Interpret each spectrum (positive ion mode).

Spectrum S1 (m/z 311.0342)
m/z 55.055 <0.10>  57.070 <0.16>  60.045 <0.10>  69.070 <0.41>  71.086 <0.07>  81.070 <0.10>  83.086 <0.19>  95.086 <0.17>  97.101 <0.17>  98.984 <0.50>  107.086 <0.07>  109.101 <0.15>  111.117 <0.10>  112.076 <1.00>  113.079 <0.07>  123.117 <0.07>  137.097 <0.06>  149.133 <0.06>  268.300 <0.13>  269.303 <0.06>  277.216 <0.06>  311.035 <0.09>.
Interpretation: By mass alone: 109.101 C8H13+, 107.086 C8H11+, 97.101 C7H13+, 95.086 C7H11+, 83.086 C6H11+, 81.070 C6H9+, 71.086 C5H11+, 69.070 C5H9+, 60.045 C2H6NO+, 57.070 C4H9+, 55.055 C4H7+. Retention 5.3 min.

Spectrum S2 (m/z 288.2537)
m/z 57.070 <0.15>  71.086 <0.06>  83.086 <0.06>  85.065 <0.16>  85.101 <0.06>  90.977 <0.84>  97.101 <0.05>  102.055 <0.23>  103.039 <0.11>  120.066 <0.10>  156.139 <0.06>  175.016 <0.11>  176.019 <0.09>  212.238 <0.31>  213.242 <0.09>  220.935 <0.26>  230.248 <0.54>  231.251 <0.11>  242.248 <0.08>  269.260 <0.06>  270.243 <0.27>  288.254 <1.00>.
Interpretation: Ion C16H34NO3+, likely [M+H]+ of C16H33NO3; structure open. Retention 5.3 min.
Assigned peaks: 288.254 = C16H34NO3+ (precursor); 270.243 = C16H32NO2+ (loss of H2O); 242.248 = C15H32NO+ (loss of CH2O2); 230.248 = C14H32NO+ (loss of C2H2O2); 212.238 = C14H30N+ (loss of C2H4O3); 156.139 = C9H18NO+; 120.066 = C4H10NO3+; 103.039 = C4H7O3+; 102.055 = C4H8NO2+; 97.101 = C7H13+; 85.101 = C6H13+; 85.065 = C5H9O+; 83.086 = C6H11+; 71.086 = C5H11+; 57.070 = C4H9+

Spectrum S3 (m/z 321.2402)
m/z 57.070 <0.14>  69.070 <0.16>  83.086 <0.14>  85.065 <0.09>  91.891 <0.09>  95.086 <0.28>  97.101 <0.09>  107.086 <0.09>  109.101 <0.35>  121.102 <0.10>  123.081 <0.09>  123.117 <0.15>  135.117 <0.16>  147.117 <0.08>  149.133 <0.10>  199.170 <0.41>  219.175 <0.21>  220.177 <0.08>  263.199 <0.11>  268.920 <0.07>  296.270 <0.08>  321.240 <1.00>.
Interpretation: By mass alone: 123.117 C9H15+, 121.102 C9H13+, 109.101 C8H13+, 107.086 C8H11+, 97.101 C7H13+, 95.086 C7H11+, 85.065 C5H9O+, 83.086 C6H11+, 69.070 C5H9+, 57.070 C4H9+. Formula candidates: C18H34NaO3+ (score 0.13, explains 88%). Retention 5.2 min.

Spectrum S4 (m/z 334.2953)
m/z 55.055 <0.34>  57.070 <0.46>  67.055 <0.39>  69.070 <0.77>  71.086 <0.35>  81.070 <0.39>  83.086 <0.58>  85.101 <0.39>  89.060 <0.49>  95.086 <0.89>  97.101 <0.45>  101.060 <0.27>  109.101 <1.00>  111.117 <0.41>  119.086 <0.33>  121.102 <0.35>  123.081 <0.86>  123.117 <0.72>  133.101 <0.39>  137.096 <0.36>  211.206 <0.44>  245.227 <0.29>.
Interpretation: Ion formula probably C18H40NO4+. Class: Fatty Acyls. Retention 5.1 min.
Assigned peaks: 245.227 = C18H29+ (loss of H11NO4); 137.096 = C9H13O+; 133.101 = C10H13+; 123.117 = C9H15+; 123.081 = C8H11O+; 121.102 = C9H13+; 119.086 = C9H11+; 111.117 = C8H15+; 109.101 = C8H13+; 101.060 = C5H9O2+; 97.101 = C7H13+; 95.086 = C7H11+; 85.101 = C6H13+; 83.086 = C6H11+; 81.070 = C6H9+; 71.086 = C5H11+; 69.070 = C5H9+; 67.055 = C5H7+; 57.070 = C4H9+; 55.055 = C4H7+

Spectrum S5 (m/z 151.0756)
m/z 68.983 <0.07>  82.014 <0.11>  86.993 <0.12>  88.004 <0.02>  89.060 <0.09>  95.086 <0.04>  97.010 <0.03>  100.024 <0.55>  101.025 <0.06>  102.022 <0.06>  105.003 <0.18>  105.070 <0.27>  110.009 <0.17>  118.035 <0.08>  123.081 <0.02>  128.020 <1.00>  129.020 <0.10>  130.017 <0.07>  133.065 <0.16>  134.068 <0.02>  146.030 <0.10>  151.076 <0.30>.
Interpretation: Ion formula probably C9H11O2+. May be an in-source fragment. Some main peaks are unassigned, so the spectrum may be mixed. Retention 5.3 min.

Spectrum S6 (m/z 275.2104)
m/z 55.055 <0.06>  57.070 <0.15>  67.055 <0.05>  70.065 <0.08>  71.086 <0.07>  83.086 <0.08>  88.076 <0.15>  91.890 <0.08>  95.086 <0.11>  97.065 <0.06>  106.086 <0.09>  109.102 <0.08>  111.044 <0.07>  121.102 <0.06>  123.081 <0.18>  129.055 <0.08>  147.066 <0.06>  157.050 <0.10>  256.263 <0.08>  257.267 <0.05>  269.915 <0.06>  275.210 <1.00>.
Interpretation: Ion formula probably C15H28N2NaO+. Another ion of the same compound would help confirm this. Retention 5.1 min.
Assigned peaks: 275.210 = C15H28N2NaO+ (precursor); 123.081 = C8H11O+; 121.102 = C9H13+; 109.102 = C8H13+; 97.065 = C6H9O+; 95.086 = C7H11+; 88.076 = C4H10NO+; 83.086 = C6H11+; 71.086 = C5H11+; 70.065 = C4H8N+; 67.055 = C5H7+; 57.070 = C4H9+; 55.055 = C4H7+

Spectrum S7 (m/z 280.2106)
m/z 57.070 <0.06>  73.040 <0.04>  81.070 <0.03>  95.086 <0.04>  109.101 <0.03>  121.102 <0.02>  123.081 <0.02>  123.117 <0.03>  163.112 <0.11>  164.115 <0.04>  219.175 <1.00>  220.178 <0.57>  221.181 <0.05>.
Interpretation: Ion C16H27N2O2+, likely [M+H]+ of C16H26N2O2; structure open. What was isolated is the M+1 isotope of that ion. Retention 5.2 min.

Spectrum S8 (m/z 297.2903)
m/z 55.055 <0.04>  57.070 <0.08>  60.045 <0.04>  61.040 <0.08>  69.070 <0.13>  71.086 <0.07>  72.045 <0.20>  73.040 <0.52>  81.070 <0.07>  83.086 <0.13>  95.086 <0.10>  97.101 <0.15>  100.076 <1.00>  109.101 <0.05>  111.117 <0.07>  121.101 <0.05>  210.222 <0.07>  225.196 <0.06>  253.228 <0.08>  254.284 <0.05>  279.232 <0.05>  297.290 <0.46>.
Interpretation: [M+H]+ of C18H36N2O; a weak lead is [(Z)-heptadec-8-enyl]urea, CCCCCCCCC=CCCCCCCCNC(N)=O or something close to it. Retention 5.1 min.
Chance of each structure for C18H36N2O [M+H]+: [(Z)-heptadec-8-enyl]urea, CCCCCCCCC=CCCCCCCCNC(N)=O, p=0.62; other, p=0.38
Assigned peaks: 297.290 = C18H37N2O+ (precursor); 254.284 = C17H36N+ (loss of HNCO); 253.228 = C15H29N2O+ (loss of C3H8); 225.196 = C13H25N2O+ (loss of C5H12); 210.222 = C14H28N+ (loss of C4H9NO); 121.101 = C9H13+; 111.117 = C8H15+; 109.101 = C8H13+; 100.076 = C5H10NO+; 97.101 = C7H13+; 95.086 = C7H11+; 83.086 = C6H11+; 81.070 = C6H9+; 73.040 = C2H5N2O+; 72.045 = C3H6NO+; 71.086 = C5H11+; 69.070 = C5H9+; 57.070 = C4H9+; 55.055 = C4H7+

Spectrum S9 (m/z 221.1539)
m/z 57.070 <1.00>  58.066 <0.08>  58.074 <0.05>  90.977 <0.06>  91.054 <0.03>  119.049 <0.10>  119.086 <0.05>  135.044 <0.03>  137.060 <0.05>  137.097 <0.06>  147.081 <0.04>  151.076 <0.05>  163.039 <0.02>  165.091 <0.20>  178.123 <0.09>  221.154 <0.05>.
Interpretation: Likely 2,6-Di-tert-butyl-1,4-benzoquinone, CC(C)(C)C1=CC(=O)C=C(C(C)(C)C)C1=O (C14H20O2, [M+H]+). Retention 5.2 min.
Chance of each structure for C14H20O2 [M+H]+: 2,6-Di-tert-butyl-1,4-benzoquinone, CC(C)(C)C1=CC(=O)C=C(C(C)(C)C)C1=O, p=0.83; CC(C)(C)C1=CC(=O)C(C(C)(C)C)=CC1=O, p=0.07; other, p=0.10
Assigned peaks: 221.154 = C14H21O2+ (precursor); 165.091 = C10H13O2+ (piece *C1=CC(=O)C=C(C(C)(C)C)C1=O); 151.076 = C9H11O2+ (loss of C5H10); 147.081 = C10H11O+ (loss of C4H10O); 137.097 = C9H13O+ (loss of C5H8O); 137.060 = C8H9O2+ (loss of C6H12); 119.086 = C9H11+; 119.049 = C8H7O+; 57.070 = C4H9+ (piece *C(C)(C)C)

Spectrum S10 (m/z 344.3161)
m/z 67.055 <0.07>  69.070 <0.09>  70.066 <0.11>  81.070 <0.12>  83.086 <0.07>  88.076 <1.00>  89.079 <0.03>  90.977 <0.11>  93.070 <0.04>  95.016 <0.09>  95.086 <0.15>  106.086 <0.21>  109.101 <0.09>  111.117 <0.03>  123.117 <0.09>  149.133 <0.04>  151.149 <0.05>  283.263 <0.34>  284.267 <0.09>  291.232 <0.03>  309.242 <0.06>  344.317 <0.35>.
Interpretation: [M+H]+ of C20H41NO3; a weak lead is N,N-bis(2-hydroxyethyl)hexadecanamide, CCCCCCCCCCCCCCCC(=O)N(CCO)CCO or something close to it. Retention 5.3 min.
Chance of each structure for C20H41NO3 [M+H]+: N,N-bis(2-hydroxyethyl)hexadecanamide, CCCCCCCCCCCCCCCC(=O)N(CCO)CCO, p=0.61; 2-(2-hydroxyethylamino)ethyl hexadecanoate, CCCCCCCCCCCCCCCC(=O)OCCNCCO (in silico), p=0.04; other, p=0.35
Assigned peaks: 344.317 = C20H42NO3+ (precursor); 283.263 = C18H35O2+ (loss of C2H7NO); 151.149 = C11H19+; 123.117 = C9H15+; 109.101 = C8H13+; 106.086 = C4H12NO2+; 95.086 = C7H11+; 88.076 = C4H10NO+; 83.086 = C6H11+; 81.070 = C6H9+; 70.066 = C4H8N+; 69.070 = C5H9+; 67.055 = C5H7+

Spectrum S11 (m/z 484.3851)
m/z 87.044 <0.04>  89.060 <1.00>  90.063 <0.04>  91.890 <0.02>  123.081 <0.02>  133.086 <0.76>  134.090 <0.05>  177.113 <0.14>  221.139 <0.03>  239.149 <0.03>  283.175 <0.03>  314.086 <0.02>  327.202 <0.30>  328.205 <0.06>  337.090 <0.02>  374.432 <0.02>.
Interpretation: [M+NH4]+ of C24H50O8; a weak lead is CCCCCCCCCCOCCOCCOCCOCCOCCOCCOCCO or something close to it. Class: Organooxygen compounds. Retention 5.2 min.
Chance of each structure for C24H50O8 [M+NH4]+: CCCCCCCCCCOCCOCCOCCOCCOCCOCCOCCO, p=0.62; other, p=0.38
Assigned peaks: 327.202 = C14H31O8+; 177.113 = C8H17O4+; 133.086 = C6H13O3+; 89.060 = C4H9O2+

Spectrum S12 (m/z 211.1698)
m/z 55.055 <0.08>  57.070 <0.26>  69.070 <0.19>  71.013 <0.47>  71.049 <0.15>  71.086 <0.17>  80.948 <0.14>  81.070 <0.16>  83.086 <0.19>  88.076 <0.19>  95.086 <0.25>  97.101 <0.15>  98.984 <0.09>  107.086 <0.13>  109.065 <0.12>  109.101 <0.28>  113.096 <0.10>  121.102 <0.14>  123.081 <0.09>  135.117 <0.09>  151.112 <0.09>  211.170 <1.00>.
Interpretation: Ion C13H23O2+, likely [M+H]+ of C13H22O2; structure open. Retention 5.2 min.
Assigned peaks: 211.170 = C13H23O2+ (precursor); 151.112 = C10H15O+ (loss of C3H8O); 135.117 = C10H15+ (loss of C3H8O2); 123.081 = C8H11O+ (loss of C5H12O); 121.102 = C9H13+ (loss of C4H10O2); 113.096 = C7H13O+ (loss of C6H10O); 109.101 = C8H13+; 109.065 = C7H9O+; 107.086 = C8H11+; 97.101 = C7H13+; 95.086 = C7H11+; 83.086 = C6H11+; 81.070 = C6H9+; 71.086 = C5H11+; 71.049 = C4H7O+; 71.013 = C3H3O2+; 69.070 = C5H9+; 57.070 = C4H9+; 55.055 = C4H7+

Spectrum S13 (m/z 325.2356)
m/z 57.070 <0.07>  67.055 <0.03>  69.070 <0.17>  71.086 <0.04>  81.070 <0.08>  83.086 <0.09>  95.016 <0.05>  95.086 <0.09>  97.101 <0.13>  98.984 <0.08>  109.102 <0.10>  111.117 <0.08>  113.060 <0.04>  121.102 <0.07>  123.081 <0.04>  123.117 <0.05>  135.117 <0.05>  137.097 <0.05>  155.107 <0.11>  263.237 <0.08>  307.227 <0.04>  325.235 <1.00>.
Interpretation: By mass alone: 123.117 C9H15+, 123.081 C8H11O+, 121.102 C9H13+, 113.060 C6H9O2+, 111.117 C8H15+, 109.102 C8H13+, 97.101 C7H13+, 95.086 C7H11+, 83.086 C6H11+, 81.070 C6H9+, 71.086 C5H11+, 69.070 C5H9+, 67.055 C5H7+, 57.070 C4H9+. Retention 5.2 min.

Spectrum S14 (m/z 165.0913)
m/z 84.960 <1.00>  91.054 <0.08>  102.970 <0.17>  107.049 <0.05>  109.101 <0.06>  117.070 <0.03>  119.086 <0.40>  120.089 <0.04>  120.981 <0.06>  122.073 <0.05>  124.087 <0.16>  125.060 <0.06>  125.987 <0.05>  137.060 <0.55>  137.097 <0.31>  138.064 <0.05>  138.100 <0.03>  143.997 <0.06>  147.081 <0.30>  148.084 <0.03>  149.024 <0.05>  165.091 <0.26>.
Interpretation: The ion is C10H13O2+. May be an in-source fragment. Retention 5.2 min.
Assigned peaks: 165.091 = C10H13O2+ (precursor); 147.081 = C10H11O+ (loss of H2O); 137.097 = C9H13O+ (loss of CO); 137.060 = C8H9O2+ (loss of C2H4); 125.060 = C7H9O2+ (loss of C3H4); 119.086 = C9H11+ (loss of CH2O2); 109.101 = C8H13+ (loss of C2O2); 107.049 = C7H7O+ (loss of C3H6O); 91.054 = C7H7+ (loss of C3H6O2)

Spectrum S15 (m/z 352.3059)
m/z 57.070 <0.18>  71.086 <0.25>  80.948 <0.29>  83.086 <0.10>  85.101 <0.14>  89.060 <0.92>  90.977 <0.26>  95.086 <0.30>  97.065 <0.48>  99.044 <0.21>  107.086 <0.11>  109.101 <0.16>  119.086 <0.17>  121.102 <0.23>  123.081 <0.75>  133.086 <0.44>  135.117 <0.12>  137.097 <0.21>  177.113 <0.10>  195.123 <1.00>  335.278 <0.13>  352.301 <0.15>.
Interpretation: Ion C18H42NO5+, likely [M+NH4]+ of C18H38O5; structure open. Retention 5.3 min.
Chance of each structure for C18H38O5 [M+NH4]+: 2-[2-[2-(2-decoxyethoxy)ethoxy]ethoxy]ethanol, CCCCCCCCCCOCCOCCOCCOCCO, p=0.43; other, p=0.57
Assigned peaks: 195.123 = C8H19O5+; 137.097 = C9H13O+; 135.117 = C10H15+; 123.081 = C8H11O+; 121.102 = C9H13+; 119.086 = C9H11+; 109.101 = C8H13+; 107.086 = C8H11+; 99.044 = C5H7O2+; 97.065 = C6H9O+; 95.086 = C7H11+; 85.101 = C6H13+; 83.086 = C6H11+; 71.086 = C5H11+; 57.070 = C4H9+
